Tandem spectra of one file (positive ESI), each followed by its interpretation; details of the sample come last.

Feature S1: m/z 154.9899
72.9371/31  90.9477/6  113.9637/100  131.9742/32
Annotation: Likely inorganic or metal-containing ion. Retention time: 2.5 min.

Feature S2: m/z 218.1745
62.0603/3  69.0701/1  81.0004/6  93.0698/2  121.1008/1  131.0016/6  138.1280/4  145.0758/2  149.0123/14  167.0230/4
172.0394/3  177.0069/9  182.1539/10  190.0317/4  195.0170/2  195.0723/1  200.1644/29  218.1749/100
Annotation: [M+H]+ of C11H23NO3; best candidate, uncertain: 9-(2-hydroxyethylamino)nonanoic acid, O=C(O)CCCCCCCCNCCO. Retention time: 2.9 min.
Possible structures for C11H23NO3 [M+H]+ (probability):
51% 9-(2-hydroxyethylamino)nonanoic acid, O=C(O)CCCCCCCCNCCO
3% 8-(3-hydroxypropylamino)octanoic acid, O=C(O)CCCCCCCNCCCO
3% 11-(hydroxyamino)undecanoic acid, O=C(O)CCCCCCCCCCNO
43% not listed
Fragment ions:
62.0603 = C2H8NO+
93.0698 = C7H9+
121.1008 = C9H13+ (loss of C2H11NO3)
138.1280 = C9H16N+ (loss of C2H8O3)
182.1539 = C11H20NO+ (loss of 2 H2O)
200.1644 = C11H22NO2+ (loss of H2O)
218.1749 = C11H24NO3+ (precursor)

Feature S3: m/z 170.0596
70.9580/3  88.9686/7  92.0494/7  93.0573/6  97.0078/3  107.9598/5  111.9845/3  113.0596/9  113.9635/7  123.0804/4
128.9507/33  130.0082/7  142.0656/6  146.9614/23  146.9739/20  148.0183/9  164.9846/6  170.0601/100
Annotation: The ion is C11H8NO+. This scan alone may not settle the call. Retention time: 2.7 min.

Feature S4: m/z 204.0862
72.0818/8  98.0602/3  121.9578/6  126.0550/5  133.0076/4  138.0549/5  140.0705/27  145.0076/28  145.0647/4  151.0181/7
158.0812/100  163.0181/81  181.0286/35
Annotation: Ion formula probably C8H14NO5+. The call may need more than this one scan. Some main peaks are unassigned, so the spectrum may be mixed. Retention time: 2.7 min.

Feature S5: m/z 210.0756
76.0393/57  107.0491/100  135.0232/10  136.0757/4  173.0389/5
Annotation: [M+H]+ of C10H11NO4, probably 4-Hydroxyphenylacetylglycine, O=C(O)CNC(=O)Cc1ccc(O)cc1. Class: Carboxylic acids and derivatives. Retention time: 2.5 min.
Possible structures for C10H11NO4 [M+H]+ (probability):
77% 4-Hydroxyphenylacetylglycine, O=C(O)CNC(=O)Cc1ccc(O)cc1
23% not listed
Fragment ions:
76.0393 = C2H6NO2+
107.0491 = C7H7O+ hydroxybenzyl

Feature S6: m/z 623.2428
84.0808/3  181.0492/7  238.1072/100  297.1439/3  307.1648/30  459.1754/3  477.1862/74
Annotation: Precursor loses C6H10O4 to 477.1862. Ranked ion formulas (unconfirmed): C29H39N2O13+ (score 0.49, explains 100%). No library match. Retention time: 2.7 min.

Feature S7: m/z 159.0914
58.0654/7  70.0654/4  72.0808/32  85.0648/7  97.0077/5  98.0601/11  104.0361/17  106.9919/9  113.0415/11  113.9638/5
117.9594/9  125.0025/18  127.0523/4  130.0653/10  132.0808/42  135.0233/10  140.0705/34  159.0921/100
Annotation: Ion formula probably C10H11N2+. Retention time: 2.7 min.

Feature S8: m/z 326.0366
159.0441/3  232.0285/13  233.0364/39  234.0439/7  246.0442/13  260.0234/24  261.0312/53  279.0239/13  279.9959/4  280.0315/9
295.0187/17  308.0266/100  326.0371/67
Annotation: [M+H]+ of C11H11N5O3S2, probably Urothion, CSc1c(C(O)CO)sc2nc3nc(N)[nH]c(=O)c3nc12. Class: Pteridines and derivatives. Retention time: 2.6 min.
Possible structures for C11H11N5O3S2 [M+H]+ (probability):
77% Urothion, CSc1c(C(O)CO)sc2nc3nc(N)[nH]c(=O)c3nc12
23% not listed
Fragment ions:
232.0285 = C9H6N5OS+ (loss of C2H6O2S)
233.0364 = C9H7N5OS+•
234.0439 = C9H8N5OS+ (loss of C2H4O2S)
246.0442 = C10H8N5OS+ (loss of CH4O2S)
260.0234 = C10H6N5O2S+ (loss of CH6OS)
261.0312 = C10H7N5O2S+•
279.0239 = C10H9N5OS2+•
279.9959 = C9H6N5O2S2+ (loss of C2H6O)
280.0315 = C10H10N5OS2+ (loss of CH2O2)
295.0187 = C10H9N5O2S2+•
308.0266 = C11H10N5O2S2+ (loss of H2O)
326.0371 = C11H12N5O3S2+ (precursor)

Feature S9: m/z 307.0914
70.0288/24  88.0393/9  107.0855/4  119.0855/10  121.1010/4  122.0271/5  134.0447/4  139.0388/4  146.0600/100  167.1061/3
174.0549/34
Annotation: [M+H]+ of C14H14N2O6; best candidate, uncertain: 2-oxindole-3-acetyl-aspartic acid, O=C(O)CC(NC(=O)CC1C(=O)Nc2ccccc21)C(=O)O. Class: Carboxylic acids and derivatives. Retention time: 2.9 min.
Possible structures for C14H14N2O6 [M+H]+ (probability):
66% 2-oxindole-3-acetyl-aspartic acid, O=C(O)CC(NC(=O)CC1C(=O)Nc2ccccc21)C(=O)O
34% not listed
Fragment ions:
70.0288 = C3H4NO+
88.0393 = C3H6NO2+
119.0855 = C9H11+
134.0447 = C4H8NO4+
139.0388 = C7H7O3+
146.0600 = C9H8NO+
174.0549 = C10H8NO2+

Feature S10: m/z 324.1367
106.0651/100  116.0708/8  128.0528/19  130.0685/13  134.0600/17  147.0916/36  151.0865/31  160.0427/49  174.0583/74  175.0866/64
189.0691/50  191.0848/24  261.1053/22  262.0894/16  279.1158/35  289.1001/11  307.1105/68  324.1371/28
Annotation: [M+H]+ of C15H21N3O3S, probably CC1(C)SC(CNC(=O)C(N)c2ccccc2)NC1C(=O)O. Class: Carboxylic acids and derivatives. Retention time: 2.7 min.
Possible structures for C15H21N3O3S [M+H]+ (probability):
71% CC1(C)SC(CNC(=O)C(N)c2ccccc2)NC1C(=O)O
29% not listed
Fragment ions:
106.0651 = C7H8N+ (*C(N)c1ccccc1)
116.0708 = C5H10NO2+
128.0528 = C6H10NS+
130.0685 = C6H12NS+
134.0600 = C8H8NO+ (*C(=O)C(N)c1ccccc1)
147.0916 = C9H11N2+
151.0865 = C8H11N2O+ (*NC(=O)C(N)c1ccccc1)
160.0427 = C6H10NO2S+ (*C1NC(C(=O)O)C(C)(C)S1)
174.0583 = C7H12NO2S+ (*CC1NC(C(=O)O)C(C)(C)S1)
175.0866 = C10H11N2O+
189.0691 = C7H13N2O2S+ (*NCC1NC(C(=O)O)C(C)(C)S1)
191.0848 = C7H15N2O2S+ (*NCC1NC(C(=O)O)C(C)(C)S1)
261.1053 = C14H17N2OS+ (loss of CH5NO2)
262.0894 = C14H16NO2S+ (loss of CH6N2O)
279.1158 = C14H19N2O2S+ (loss of CH3NO)
289.1001 = C15H17N2O2S+ (loss of H2O + NH3)
307.1105 = C15H19N2O3S+ (loss of NH3)
324.1371 = C15H22N3O3S+ (precursor)

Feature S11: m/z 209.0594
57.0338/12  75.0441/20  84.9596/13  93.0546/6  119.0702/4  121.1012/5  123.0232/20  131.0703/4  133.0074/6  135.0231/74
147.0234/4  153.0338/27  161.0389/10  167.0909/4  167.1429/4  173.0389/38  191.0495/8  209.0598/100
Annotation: Ion formula probably C14H9O2+. Retention time: 2.8 min.

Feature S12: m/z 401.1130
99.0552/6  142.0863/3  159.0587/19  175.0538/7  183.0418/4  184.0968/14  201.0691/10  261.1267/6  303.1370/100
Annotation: [M+H]+ of C13H25N2O8PS; best candidate, uncertain: S-acetylphosphopantotheine, CC(=O)SCCNC(=O)CCNC(=O)C(O)C(C)(C)COP(=O)(O)O. Class: Carboxylic acids and derivatives. Retention time: 2.7 min.
Possible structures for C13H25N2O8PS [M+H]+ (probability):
70% S-acetylphosphopantotheine, CC(=O)SCCNC(=O)CCNC(=O)C(O)C(C)(C)COP(=O)(O)O
30% not listed
Fragment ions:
99.0552 = C4H7N2O+
159.0587 = C6H11N2OS+
175.0538 = C6H11N2O2S+
183.0418 = C5H12O5P+
184.0968 = C9H14NO3+
201.0691 = C8H13N2O2S+
261.1267 = C11H21N2O3S+
303.1370 = C13H23N2O4S+ (loss of H3PO4)

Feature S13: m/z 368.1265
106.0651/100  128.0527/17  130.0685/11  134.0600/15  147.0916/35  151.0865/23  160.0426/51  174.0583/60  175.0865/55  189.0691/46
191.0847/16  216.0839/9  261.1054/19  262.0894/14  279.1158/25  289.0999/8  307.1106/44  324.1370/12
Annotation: [M+H]+ of C16H21N3O5S; a weak lead is CC1(C)SC(C(NC(=O)C(N)c2ccccc2)C(=O)O)NC1C(=O)O or something close to it. Class: Carboxylic acids and derivatives. Retention time: 2.7 min.
Possible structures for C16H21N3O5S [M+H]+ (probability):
60% CC1(C)SC(C(NC(=O)C(N)c2ccccc2)C(=O)O)NC1C(=O)O
40% not listed
Fragment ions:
106.0651 = C7H8N+
128.0527 = C6H10NS+
130.0685 = C6H12NS+
134.0600 = C8H8NO+
147.0916 = C9H11N2+
151.0865 = C8H11N2O+
160.0426 = C6H10NO2S+
174.0583 = C7H12NO2S+
175.0865 = C10H11N2O+
216.0839 = C13H14NS+
261.1054 = C14H17N2OS+
262.0894 = C14H16NO2S+
279.1158 = C14H19N2O2S+ (loss of C2H3NO3)
289.0999 = C15H17N2O2S+ (loss of CH5NO3)
307.1106 = C15H19N2O3S+ (loss of CH3NO2)
324.1370 = C15H22N3O3S+ (loss of CO2)

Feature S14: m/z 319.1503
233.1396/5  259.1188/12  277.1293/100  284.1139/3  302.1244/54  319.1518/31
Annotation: Ion formula probably C14H19N6O3+. Retention time: 2.7 min.
Fragment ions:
233.1396 = C12H17N4O+ (loss of C2H2N2O2)
259.1188 = C13H15N4O2+ (loss of CH4N2O)
277.1293 = C13H17N4O3+ (loss of CH2N2)
302.1244 = C14H16N5O3+ (loss of NH3)
319.1518 = C14H19N6O3+ (precursor)

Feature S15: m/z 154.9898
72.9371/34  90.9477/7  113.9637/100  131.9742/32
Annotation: Likely inorganic or metal-containing ion. Retention time: 2.9 min.

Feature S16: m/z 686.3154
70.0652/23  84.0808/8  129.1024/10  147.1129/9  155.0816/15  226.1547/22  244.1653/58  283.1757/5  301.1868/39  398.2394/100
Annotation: C29H48N7O10S+; most likely C29H47N7O10S as [M+H]+. No structure assigned. Class: Polypeptides. Retention time: 2.7 min.
Possible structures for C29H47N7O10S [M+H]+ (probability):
21% CSCCC(NC(C)=O)C(=O)NC(CC(=O)O)C(=O)N1CCCC1C(=O)NCC(=O)N1CCCC1C(=O)NC(CCCCN)C(=O)O (in silico)
79% not listed
Fragment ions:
70.0652 = C4H8N+
84.0808 = C5H10N+
129.1024 = C6H13N2O+
147.1129 = C6H15N2O2+
155.0816 = C7H11N2O2+
226.1547 = C11H20N3O2+
244.1653 = C11H22N3O3+
301.1868 = C13H25N4O4+

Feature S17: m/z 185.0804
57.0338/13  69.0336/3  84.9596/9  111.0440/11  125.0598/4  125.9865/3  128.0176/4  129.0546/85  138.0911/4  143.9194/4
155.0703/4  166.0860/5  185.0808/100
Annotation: C9H13O4+; most likely C9H12O4 as [M+H]+. No structure assigned. Retention time: 2.8 min.
Possible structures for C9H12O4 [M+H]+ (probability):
44% (2,5-dimethyl-4-oxofuran-3-yl) propanoate, CCC(=O)OC1=C(C)OC(C)C1=O
6% Annularin H, CCC(=O)CC1OC(=O)C=C1OC
3% CC1=C(OCC2CO2)C(=O)C(C)O1 (in silico)
47% not listed
Fragment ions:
57.0338 = C3H5O+
111.0440 = C6H7O2+ (loss of C3H6O2)
125.0598 = C7H9O2+ (loss of C2H4O2)
129.0546 = C6H9O3+ (loss of C3H4O)
155.0703 = C8H11O3+ (loss of CH2O)
185.0808 = C9H13O4+ (precursor)

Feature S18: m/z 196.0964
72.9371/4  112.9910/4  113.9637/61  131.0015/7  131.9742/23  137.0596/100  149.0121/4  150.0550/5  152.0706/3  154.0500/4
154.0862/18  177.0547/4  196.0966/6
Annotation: [M+H]+ of C10H13NO3; a weak lead is N-Acetyldopamine, CC(=O)NCCc1ccc(O)c(O)c1 or something close to it. Class: Phenols. Retention time: 2.7 min.
Possible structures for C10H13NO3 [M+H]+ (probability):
42% N-Acetyldopamine, CC(=O)NCCc1ccc(O)c(O)c1
58% not listed
Fragment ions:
137.0596 = C8H9O2+ (loss of C2H5NO)
150.0550 = C8H8NO2+ (loss of C2H6O)
154.0862 = C8H12NO2+ (loss of C2H2O)
196.0966 = C10H14NO3+ (precursor)

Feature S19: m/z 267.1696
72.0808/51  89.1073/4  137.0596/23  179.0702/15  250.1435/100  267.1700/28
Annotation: [M+H]+ of C14H22N2O3, probably COc1cc(CCC(=O)NCCCCN)ccc1O. Class: Phenols. Retention time: 2.6 min.
Possible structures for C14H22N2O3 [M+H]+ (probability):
77% COc1cc(CCC(=O)NCCCCN)ccc1O
23% not listed
Fragment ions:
72.0808 = C4H10N+ (*CCCCN)
137.0596 = C8H9O2+ (*Cc1ccc(O)c(OC)c1)
179.0702 = C10H11O3+ (*C(=O)CCc1ccc(O)c(OC)c1)
250.1435 = C14H20NO3+ (loss of NH3)
267.1700 = C14H23N2O3+ (precursor)

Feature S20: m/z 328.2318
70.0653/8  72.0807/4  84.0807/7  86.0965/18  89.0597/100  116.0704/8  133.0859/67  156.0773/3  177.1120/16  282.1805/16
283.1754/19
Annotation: Ion formula probably C14H34NO7+. Retention time: 2.8 min.
Possible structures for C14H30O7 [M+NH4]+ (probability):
51% CCOCCOCCOCCOCCOCCOCCO
49% not listed
Fragment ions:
89.0597 = C4H9O2+
133.0859 = C6H13O3+
177.1120 = C8H17O4+
283.1754 = C12H27O7+ (loss of C2H7N)

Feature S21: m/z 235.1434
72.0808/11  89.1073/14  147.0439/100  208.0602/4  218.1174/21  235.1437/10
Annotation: [M+H]+ of C13H18N2O2, probably Coumaroyl putrescin, NCCCCNC(=O)C=Cc1ccc(O)cc1. Class: Cinnamic acids and derivatives. Retention time: 2.6 min.
Possible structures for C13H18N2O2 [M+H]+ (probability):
89% Coumaroyl putrescin, NCCCCNC(=O)C=Cc1ccc(O)cc1
11% not listed
Fragment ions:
72.0808 = C4H10N+ (*CCCCN)
89.1073 = C4H13N2+ (*NCCCCN)
147.0439 = C9H7O2+ coumaroyl acylium
218.1174 = C13H16NO2+ (loss of NH3)
235.1437 = C13H19N2O2+ (precursor)

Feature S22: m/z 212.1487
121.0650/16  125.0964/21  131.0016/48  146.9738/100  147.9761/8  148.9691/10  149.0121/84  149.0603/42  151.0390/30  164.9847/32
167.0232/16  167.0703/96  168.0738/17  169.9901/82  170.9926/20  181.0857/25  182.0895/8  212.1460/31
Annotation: Ion formula probably C8H22NO5+. This ion alone may not settle the call. Some main peaks are unassigned, so the spectrum may be mixed. Retention time: 2.6 min.

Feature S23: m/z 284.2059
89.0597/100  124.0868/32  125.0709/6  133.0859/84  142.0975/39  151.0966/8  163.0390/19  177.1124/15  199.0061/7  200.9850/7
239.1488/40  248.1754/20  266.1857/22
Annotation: Ion formula probably C12H30NO6+. Retention time: 2.6 min.
Fragment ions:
89.0597 = C4H9O2+
133.0859 = C6H13O3+
151.0966 = C6H15O4+
239.1488 = C10H23O6+ (loss of C2H7N)

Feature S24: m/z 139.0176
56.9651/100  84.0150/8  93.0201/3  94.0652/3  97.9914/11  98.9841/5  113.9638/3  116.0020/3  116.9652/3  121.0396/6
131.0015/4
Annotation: Probably not a sample metabolite as such: calcium adduct ion, CaC4H7N2O+. Retention time: 2.5 min.

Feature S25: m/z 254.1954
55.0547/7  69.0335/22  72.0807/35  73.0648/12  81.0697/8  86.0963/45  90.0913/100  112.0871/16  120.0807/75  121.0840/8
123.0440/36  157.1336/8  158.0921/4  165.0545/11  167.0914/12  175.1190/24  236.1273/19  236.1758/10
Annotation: Low-mass fragments fit 167.0914 C6H15O5+, 157.1336 C8H17N2O+, 90.0913 C4H12NO+, 86.0963 C5H12N+, 81.0697 C6H9+, 72.0807 C4H10N+, 55.0547 C4H7+. No formula scored well. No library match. Retention time: 2.8 min.

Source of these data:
Organism or sample type: Ursus arctos
Mass spectrometer: Q Exactive
This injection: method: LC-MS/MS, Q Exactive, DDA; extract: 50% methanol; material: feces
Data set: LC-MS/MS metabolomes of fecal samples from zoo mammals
